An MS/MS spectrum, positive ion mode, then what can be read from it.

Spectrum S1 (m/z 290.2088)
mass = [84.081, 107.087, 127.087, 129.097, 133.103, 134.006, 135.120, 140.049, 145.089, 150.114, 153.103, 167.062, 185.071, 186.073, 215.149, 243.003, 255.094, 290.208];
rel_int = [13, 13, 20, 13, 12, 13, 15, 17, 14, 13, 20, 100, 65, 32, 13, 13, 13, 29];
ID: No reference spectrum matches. No formula scored well. Low-mass fragments fit 127.087 C6H11N2O+, 84.081 C5H10N+. Observed at 5.1 min.

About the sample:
Listed for the study as a whole: Staphylococcus aureus, Staphylococcus haemolyticus, Acinetobacter pittii, Pantoea conspicua
Acquired on: maXis
Preparation in this study: 50% MeOH extraction of bacterial isolates; C18 reversed-phase UHPLC, Bruker maXis Impact QTOF, positive mode LC-MS/MS, 5 uL injection.
Run details: extract: 50% methanol; method: C18 reversed phase, positive mode, maXis Impact; material: bacterial isolate extract
Project: Metabolome vs Metagenome Project
